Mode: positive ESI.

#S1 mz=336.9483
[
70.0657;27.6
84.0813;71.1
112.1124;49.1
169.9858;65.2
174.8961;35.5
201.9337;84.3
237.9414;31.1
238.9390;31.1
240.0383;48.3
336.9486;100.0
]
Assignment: Losses from the precursor: C6H10O5 to 174.8961. By mass alone: 112.1124 C7H14N+, 84.0813 C5H10N+, 70.0657 C4H8N+. Possible markers: 84.0813 (lysine or pipecolate immonium), 70.0657 (proline immonium). No confident formula. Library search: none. tR 24 s.

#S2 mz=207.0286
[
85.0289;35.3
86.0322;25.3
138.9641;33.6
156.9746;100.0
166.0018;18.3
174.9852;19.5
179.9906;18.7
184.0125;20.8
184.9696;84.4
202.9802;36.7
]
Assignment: By mass alone: 85.0289 C4H5O2+. No confident formula. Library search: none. tR 25 s.

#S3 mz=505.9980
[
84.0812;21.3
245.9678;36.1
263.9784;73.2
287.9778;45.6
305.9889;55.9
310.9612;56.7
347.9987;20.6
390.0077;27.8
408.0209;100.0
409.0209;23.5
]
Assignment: By mass alone: 84.0812 C5H10N+. Possible markers: 84.0812 (lysine or pipecolate immonium). No confident formula. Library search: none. tR 25 s.

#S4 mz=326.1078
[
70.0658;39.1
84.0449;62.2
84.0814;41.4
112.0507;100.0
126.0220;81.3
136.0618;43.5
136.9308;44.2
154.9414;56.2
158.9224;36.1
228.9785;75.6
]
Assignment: Ion formula C11H20NO10+; adduct and structure open. A better scan would help confirm this. tR 36 s.

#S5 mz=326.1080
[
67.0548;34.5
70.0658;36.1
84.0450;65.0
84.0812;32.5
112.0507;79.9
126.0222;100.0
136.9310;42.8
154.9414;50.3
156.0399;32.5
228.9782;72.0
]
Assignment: By mass alone: 112.0507 C4H6N3O+, 84.0812 C5H10N+, 84.0450 C4H6NO+, 70.0658 C4H8N+, 67.0548 C5H7+. Possible markers: 84.0812 (lysine or pipecolate immonium), 84.0450 (glutamate or glutamine fragment), 70.0658 (proline immonium). No confident formula. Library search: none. tR 57 s.

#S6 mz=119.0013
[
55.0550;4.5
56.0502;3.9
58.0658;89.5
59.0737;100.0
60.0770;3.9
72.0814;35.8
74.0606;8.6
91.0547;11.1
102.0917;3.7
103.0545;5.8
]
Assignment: No confident formula. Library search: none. tR 112 s.

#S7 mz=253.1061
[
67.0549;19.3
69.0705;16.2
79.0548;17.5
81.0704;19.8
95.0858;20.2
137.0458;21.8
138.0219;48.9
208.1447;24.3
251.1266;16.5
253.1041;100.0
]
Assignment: By mass alone: 95.0858 C7H11+, 81.0704 C6H9+, 79.0548 C6H7+, 69.0705 C5H9+, 67.0549 C5H7+. No confident formula. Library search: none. tR 132 s.

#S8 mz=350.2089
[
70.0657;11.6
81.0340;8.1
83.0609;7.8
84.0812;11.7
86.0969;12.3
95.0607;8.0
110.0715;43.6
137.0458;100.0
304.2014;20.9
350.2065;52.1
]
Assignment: By mass alone: 110.0715 C5H8N3+, 95.0607 C5H7N2+, 86.0969 C5H12N+, 84.0812 C5H10N+, 83.0609 C4H7N2+, 81.0340 C5H5O+, 70.0657 C4H8N+. Possible markers: 110.0715 (histidine immonium). No confident formula. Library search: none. tR 134 s.

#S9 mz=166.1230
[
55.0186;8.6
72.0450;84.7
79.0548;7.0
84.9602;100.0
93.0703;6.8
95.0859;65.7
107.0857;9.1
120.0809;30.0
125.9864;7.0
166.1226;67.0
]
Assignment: Tentative composition C10H16NO+. tR 145 s.
Annotated peaks: m/z 166.1226 C10H16NO+ precursor | m/z 120.0809 C8H10N+ loss of C2H6O | m/z 107.0857 C8H11+ loss of C2H5NO | m/z 95.0859 C7H11+ loss of C3H5NO | m/z 93.0703 C7H9+ loss of C3H7NO | m/z 79.0548 C6H7+ loss of C4H9NO | m/z 72.0450 C3H6NO+ loss of C7H10 | m/z 55.0186 C3H3O+

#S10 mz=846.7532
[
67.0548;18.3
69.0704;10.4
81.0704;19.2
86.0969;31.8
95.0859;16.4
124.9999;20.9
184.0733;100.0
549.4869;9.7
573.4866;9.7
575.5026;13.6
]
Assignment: By mass alone: 95.0859 C7H11+, 86.0969 C5H12N+, 81.0704 C6H9+, 69.0704 C5H9+, 67.0548 C5H7+. No confident formula. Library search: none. tR 259 s.

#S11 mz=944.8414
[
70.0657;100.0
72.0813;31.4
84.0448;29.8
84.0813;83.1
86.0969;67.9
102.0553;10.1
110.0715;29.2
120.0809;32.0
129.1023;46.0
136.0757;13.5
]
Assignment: By mass alone: 120.0809 C8H10N+, 110.0715 C5H8N3+, 102.0553 C4H8NO2+, 86.0969 C5H12N+, 84.0813 C5H10N+, 84.0448 C4H6NO+, 72.0813 C4H10N+, 70.0657 C4H8N+. Possible markers: 120.0809 (phenylalanine immonium), 110.0715 (histidine immonium), 84.0813 (lysine or pipecolate immonium). No confident formula. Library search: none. tR 355 s.

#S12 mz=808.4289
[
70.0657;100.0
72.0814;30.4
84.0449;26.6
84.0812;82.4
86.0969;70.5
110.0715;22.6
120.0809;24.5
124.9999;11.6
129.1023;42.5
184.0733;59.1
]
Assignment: By mass alone: 120.0809 C8H10N+, 110.0715 C5H8N3+, 86.0969 C5H12N+, 84.0812 C5H10N+, 84.0449 C4H6NO+, 72.0814 C4H10N+, 70.0657 C4H8N+. Possible markers: 120.0809 (phenylalanine immonium), 110.0715 (histidine immonium), 84.0812 (lysine or pipecolate immonium). No confident formula. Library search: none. tR 358 s.

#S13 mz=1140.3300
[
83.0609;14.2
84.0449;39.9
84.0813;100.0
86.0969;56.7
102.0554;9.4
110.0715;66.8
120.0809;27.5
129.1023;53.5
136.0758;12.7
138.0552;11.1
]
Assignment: By mass alone: 138.0552 C7H8NO2+, 120.0809 C8H10N+, 110.0715 C5H8N3+, 102.0554 C4H8NO2+, 86.0969 C5H12N+, 84.0813 C5H10N+, 84.0449 C4H6NO+, 83.0609 C4H7N2+. Possible markers: 120.0809 (phenylalanine immonium), 110.0715 (histidine immonium), 86.0969 (leucine or isoleucine immonium). No confident formula. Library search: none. tR 361 s.

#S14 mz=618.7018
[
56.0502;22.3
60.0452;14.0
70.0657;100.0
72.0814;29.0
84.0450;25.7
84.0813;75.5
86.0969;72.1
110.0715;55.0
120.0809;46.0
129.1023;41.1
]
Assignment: By mass alone: 120.0809 C8H10N+, 110.0715 C5H8N3+, 86.0969 C5H12N+, 84.0813 C5H10N+, 84.0450 C4H6NO+, 72.0814 C4H10N+, 70.0657 C4H8N+, 60.0452 C2H6NO+, 56.0502 C3H6N+. Possible markers: 120.0809 (phenylalanine immonium), 110.0715 (histidine immonium), 84.0813 (lysine or pipecolate immonium). No confident formula. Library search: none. tR 362 s.

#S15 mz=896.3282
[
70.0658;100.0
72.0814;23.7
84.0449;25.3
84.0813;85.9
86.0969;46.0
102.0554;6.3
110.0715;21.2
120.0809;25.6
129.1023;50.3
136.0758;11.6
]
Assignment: By mass alone: 120.0809 C8H10N+, 110.0715 C5H8N3+, 102.0554 C4H8NO2+, 86.0969 C5H12N+, 84.0813 C5H10N+, 84.0449 C4H6NO+, 72.0814 C4H10N+, 70.0658 C4H8N+. Possible markers: 120.0809 (phenylalanine immonium), 110.0715 (histidine immonium), 84.0813 (lysine or pipecolate immonium). No confident formula. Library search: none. tR 362 s.

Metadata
Organism: Mus musculus
Instrument: Q Exactive
Preparation in this study: Heart slices extracted with methanol-water (1:1) or dichloromethane-methanol (3:1); C8 reverse-phase column, Q Exactive, positive electrospray, untargeted.
Study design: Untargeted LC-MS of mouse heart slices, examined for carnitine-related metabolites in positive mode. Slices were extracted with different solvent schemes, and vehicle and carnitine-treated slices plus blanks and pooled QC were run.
Sample: extract: methanol-water (1:1); material: heart slices; latitude and longitude as deposited: 35.19 N, 97.44 W; method: C8 column, positive mode, Q Exactive
Project: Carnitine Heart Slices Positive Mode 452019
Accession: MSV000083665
